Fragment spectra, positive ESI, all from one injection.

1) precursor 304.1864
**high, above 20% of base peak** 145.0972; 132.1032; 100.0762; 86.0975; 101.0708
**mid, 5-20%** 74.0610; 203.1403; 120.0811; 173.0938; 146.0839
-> Likely formula C13H25N3O5 ([M+H]+, ion C13H26N3O5+). Observed at 1.0 min.
Candidates for C13H25N3O5 [M+H]+, with the chance of each: Thr-Ala-Leu, CC(C)CC(NC(=O)C(C)NC(=O)C(N)C(C)O)C(=O)O (0.10) | Thr-Ala-Ile, CCC(C)C(NC(=O)C(C)NC(=O)C(N)C(C)O)C(=O)O (0.10) | something else (0.80)

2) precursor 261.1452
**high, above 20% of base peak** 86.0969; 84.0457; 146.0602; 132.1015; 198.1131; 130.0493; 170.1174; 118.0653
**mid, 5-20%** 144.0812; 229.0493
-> [M+H]+ of C11H20N2O5; a weak lead is gamma-Glutamylleucine, CC(C)CC(NC(=O)CCC(N)C(=O)O)C(=O)O or something close to it. Class: Carboxylic acids and derivatives. Observed at 0.9 min.
Candidates for C11H20N2O5 [M+H]+, with the chance of each: gamma-Glutamylleucine, CC(C)CC(NC(=O)CCC(N)C(=O)O)C(=O)O (0.10) | gamma-Glu-Ile, CCC(C)C(NC(=O)CCC(N)C(=O)O)C(=O)O (0.06) | something else (0.84)

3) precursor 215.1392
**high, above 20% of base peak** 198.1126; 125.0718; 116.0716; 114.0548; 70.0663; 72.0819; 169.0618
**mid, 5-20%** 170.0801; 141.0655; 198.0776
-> Likely formula C10H18N2O3 ([M+H]+, ion C10H19N2O3+). Observed at 0.4 min.

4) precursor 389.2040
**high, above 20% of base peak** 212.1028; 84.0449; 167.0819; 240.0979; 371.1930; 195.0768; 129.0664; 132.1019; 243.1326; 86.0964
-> [M+H]+ of C16H28N4O7; a weak lead is Glu-Gln-Leu, CC(C)CC(NC(=O)C(CCC(N)=O)NC(=O)C(N)CCC(=O)O)C(=O)O or something close to it. Observed at 0.9 min.
Candidates for C16H28N4O7 [M+H]+, with the chance of each: Glu-Gln-Leu, CC(C)CC(NC(=O)C(CCC(N)=O)NC(=O)C(N)CCC(=O)O)C(=O)O (0.19) | Gln-Glu-Ile, CCC(C)C(NC(=O)C(CCC(=O)O)NC(=O)C(N)CCC(N)=O)C(=O)O (0.06) | Gln-Glu-Leu, CC(C)CC(NC(=O)C(CCC(=O)O)NC(=O)C(N)CCC(N)=O)C(=O)O (0.05) | Glu-Gln-Ile, CCC(C)C(NC(=O)C(CCC(N)=O)NC(=O)C(N)CCC(=O)O)C(=O)O (0.04) | something else (0.66)

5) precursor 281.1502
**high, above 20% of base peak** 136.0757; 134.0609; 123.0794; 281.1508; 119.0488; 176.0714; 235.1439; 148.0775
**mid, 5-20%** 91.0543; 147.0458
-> Likely formula C14H20N2O4 ([M+H]+, ion C14H21N2O4+). Observed at 0.6 min.

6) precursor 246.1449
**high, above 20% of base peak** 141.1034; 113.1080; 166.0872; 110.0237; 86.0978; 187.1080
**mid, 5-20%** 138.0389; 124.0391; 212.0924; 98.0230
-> [M+H]+ of C10H19N3O4; a weak lead is Asn-Leu, CC(C)CC(NC(=O)C(N)CC(N)=O)C(=O)O or something close to it. Observed at 0.6 min.
Candidates for C10H19N3O4 [M+H]+, with the chance of each: Asn-Leu, CC(C)CC(NC(=O)C(N)CC(N)=O)C(=O)O (0.62) | Asparaginyl-Isoleucine, CCC(C)C(NC(=O)C(N)CC(N)=O)C(=O)O (0.04) | something else (0.34)

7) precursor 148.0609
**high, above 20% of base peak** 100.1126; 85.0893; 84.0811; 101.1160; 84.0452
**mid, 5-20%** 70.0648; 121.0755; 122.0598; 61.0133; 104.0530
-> Ion formula C5H10NO4+; adduct and structure open. Some main peaks are unassigned, so the spectrum may be mixed. Observed at 0.3 min.

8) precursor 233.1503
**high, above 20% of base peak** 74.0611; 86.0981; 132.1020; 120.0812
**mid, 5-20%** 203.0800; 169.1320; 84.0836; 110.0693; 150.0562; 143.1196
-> Likely formula C10H20N2O4 ([M+H]+, ion C10H21N2O4+). Class: Carboxylic acids and derivatives. This scan alone may not settle the call. Observed at 0.6 min.
Candidates for C10H20N2O4 [M+H]+, with the chance of each: Thr-Ile, CCC(C)C(NC(=O)C(N)C(C)O)C(=O)O (0.17) | Threonylleucine, CC(C)CC(NC(=O)C(N)C(C)O)C(=O)O (0.05) | something else (0.78)

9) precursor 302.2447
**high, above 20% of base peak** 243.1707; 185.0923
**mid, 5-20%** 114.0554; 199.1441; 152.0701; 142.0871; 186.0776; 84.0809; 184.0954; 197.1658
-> Best ion formula, uncertain: C15H32N3O3+. This scan alone may not settle the call. Observed at 0.3 min.

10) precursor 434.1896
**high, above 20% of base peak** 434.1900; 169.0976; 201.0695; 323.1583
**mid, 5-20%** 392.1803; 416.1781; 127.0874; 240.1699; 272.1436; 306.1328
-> Likely formula C17H31N5O4S2 ([M+H]+, ion C17H32N5O4S2+). Observed at 0.4 min.

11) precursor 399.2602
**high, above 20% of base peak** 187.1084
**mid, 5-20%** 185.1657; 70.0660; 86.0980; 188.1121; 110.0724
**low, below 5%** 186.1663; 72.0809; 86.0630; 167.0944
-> Likely formula C19H34N4O5 ([M+H]+, ion C19H35N4O5+). Observed at 1.7 min.
Candidates for C19H34N4O5 [M+H]+, with the chance of each: CCC(C)C(NC(=O)C(N)C(C)C)C(=O)N1CCCC1C(=O)NC(C)C(=O)O (in silico) (0.07) | CC(C)CC(N)C(=O)NC(C(=O)N1CCCC1C(=O)NC(C)C(=O)O)C(C)C (in silico) (0.05) | CCC(C)C(N)C(=O)NC(C(=O)N1CCCC1C(=O)NC(C)C(=O)O)C(C)C (in silico) (0.03) | CC(C)CC(NC(=O)C(N)C(C)C)C(=O)N1CCCC1C(=O)NC(C)C(=O)O (in silico) (0.03) | something else (0.82)

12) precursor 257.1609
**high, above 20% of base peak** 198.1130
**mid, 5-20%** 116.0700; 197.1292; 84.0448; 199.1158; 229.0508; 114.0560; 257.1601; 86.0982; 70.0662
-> Likely formula C11H20N4O3 ([M+H]+, ion C11H21N4O3+). Observed at 0.6 min.
Candidates for C11H20N4O3 [M+H]+, with the chance of each: NC(N)=NCCCCC(=O)N1CCCC1C(=O)O (in silico) (0.17) | something else (0.83)

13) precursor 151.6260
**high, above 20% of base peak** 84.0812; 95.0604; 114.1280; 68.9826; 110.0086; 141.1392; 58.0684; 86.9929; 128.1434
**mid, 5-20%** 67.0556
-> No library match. No formula scored well. Observed at 0.2 min.

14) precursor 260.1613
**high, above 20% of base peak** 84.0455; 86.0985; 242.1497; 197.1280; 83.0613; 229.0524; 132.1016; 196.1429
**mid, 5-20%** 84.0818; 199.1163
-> Likely formula C11H21N3O4 ([M+H]+, ion C11H22N3O4+). Observed at 0.6 min.

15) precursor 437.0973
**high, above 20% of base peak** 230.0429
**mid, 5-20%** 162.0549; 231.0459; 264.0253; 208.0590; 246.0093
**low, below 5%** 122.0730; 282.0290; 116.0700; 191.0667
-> Best ion formula, uncertain: C20H18N2NaO8+. Observed at 1.5 min.

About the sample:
Organism or sample type: Mus musculus
Instrument: maXis
Method: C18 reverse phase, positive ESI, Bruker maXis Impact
Sex: female
Treatment: Salmonella infection
Time: day 10
Health: healthy
Extract: 50% methanol
Material: feces
Project: SEED - Mouse Fecal Samples
Accession: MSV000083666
